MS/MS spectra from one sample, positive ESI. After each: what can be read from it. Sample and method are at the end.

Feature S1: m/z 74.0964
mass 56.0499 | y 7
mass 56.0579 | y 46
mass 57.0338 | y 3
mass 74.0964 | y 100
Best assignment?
Ion formula C4H12N+; adduct and structure open. Retention time: 1196 s.

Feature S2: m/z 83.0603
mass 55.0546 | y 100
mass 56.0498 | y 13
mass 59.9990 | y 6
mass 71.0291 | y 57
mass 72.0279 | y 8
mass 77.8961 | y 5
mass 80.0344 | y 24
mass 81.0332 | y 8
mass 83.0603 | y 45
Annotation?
C4H7N2+; most likely C4H6N2 as [M+H]+. No structure assigned. Retention time: 1198 s.

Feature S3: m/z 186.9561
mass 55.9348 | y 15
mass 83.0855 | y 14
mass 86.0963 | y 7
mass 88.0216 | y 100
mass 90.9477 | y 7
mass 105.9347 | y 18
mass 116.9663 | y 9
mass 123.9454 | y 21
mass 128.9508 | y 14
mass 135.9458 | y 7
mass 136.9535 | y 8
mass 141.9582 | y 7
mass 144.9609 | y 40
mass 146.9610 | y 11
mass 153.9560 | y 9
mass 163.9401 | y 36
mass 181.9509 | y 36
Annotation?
Reads as inorganic or metal-containing ion. Retention time: 1196 s.

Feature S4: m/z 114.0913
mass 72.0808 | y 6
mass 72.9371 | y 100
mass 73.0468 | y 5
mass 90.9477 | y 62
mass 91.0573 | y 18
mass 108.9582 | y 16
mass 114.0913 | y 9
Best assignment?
Tentative composition C6H12NO+. Some main peaks are unassigned, so the spectrum may be mixed. Retention time: 1199 s.

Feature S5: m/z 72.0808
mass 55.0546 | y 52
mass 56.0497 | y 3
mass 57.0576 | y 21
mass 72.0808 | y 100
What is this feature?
C4H10N+; most likely C4H9N as [M+H]+. No structure assigned. Retention time: 1200 s.
Chance of each structure: Pyrrolidine, C1CCNC1 as [M+H]+, p=25%; 1-amino-2-methylpropan-2-ol, CC(C)(O)CN as [M+H-H2O]+, p=5%; other, p=70%
Peak assignments: 72.0808 C4H10N+ (precursor); 56.0497 C3H6N+ (loss of CH4); 55.0546 C4H7+ (loss of NH3)

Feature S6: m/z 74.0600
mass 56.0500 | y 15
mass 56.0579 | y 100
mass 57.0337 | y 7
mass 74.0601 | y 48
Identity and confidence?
C3H8NO+; most likely C3H7NO as [M+H]+. No structure assigned. Retention time: 1199 s.

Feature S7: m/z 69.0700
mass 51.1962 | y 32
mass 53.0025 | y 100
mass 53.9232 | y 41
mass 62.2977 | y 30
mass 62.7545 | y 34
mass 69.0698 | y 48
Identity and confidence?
Tentative composition C5H9+. A better scan would help confirm this. Retention time: 1197 s.

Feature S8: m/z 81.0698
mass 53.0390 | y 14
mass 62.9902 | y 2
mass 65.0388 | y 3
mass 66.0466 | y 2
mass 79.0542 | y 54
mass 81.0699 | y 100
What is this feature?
Ion formula C6H9+; adduct and structure open. Retention time: 1199 s.

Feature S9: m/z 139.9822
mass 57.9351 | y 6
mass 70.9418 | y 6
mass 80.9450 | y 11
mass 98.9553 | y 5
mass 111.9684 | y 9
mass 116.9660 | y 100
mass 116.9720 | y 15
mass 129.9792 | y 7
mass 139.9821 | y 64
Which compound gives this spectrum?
Reads as inorganic or metal-containing ion. Retention time: 1199 s.

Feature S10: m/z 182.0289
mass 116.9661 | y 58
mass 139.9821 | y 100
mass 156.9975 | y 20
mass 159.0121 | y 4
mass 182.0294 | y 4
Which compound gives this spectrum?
Reads as inorganic or metal-containing ion. Retention time: 1198 s.

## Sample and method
Species: Homo sapiens
Method: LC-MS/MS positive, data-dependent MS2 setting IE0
Material: serum
Title: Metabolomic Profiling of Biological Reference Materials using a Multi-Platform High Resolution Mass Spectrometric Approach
